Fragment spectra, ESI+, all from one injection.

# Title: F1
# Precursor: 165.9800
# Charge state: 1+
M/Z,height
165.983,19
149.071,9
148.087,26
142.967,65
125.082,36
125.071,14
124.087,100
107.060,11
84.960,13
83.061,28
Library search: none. No formula scored well. Observed at 513 s.

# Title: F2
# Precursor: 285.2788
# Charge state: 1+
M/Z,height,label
116.107,18,
102.091,29,
95.086,25,C7H11+ (loss of C11H26O2)
88.076,48,
85.101,32,C6H13+
83.086,20,C6H11+
81.070,17,C6H9+
71.086,64,C5H11+
69.070,27,C5H9+
57.070,100,C4H9+
[M+H]+ of C18H36O2; a weak lead is stearic acid, CCCCCCCCCCCCCCCCCC(=O)O or something close to it. Class: Fatty Acyls. Estimated probability 0.50. Observed at 509 s.
Candidates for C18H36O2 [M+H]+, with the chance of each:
  stearic acid, CCCCCCCCCCCCCCCCCC(=O)O 0.50
  ethyl hexadecanoate, CCCCCCCCCCCCCCCC(=O)OCC 0.06
  other 0.44

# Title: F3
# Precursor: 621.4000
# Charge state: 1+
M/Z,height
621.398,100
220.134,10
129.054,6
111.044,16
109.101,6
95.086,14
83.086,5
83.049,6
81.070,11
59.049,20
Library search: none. No formula scored well. Fragments with one fitting formula: 129.054 C6H9O3+, 111.044 C6H7O2+, 109.101 C8H13+, 95.086 C7H11+, 83.086 C6H11+, 83.049 C5H7O+, 81.070 C6H9+, 59.049 C3H7O+. Observed at 502 s.

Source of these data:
Species: Mus musculus
Mass spectrometer: Q Exactive
Strain: C57BL/6N
Method: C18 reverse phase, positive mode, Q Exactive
Extract: methanol-water (4:1)
Health: healthy
Treatment: control (no sleep deprivation)
Material: serum
Data set: ONR Primary - plasma
Repository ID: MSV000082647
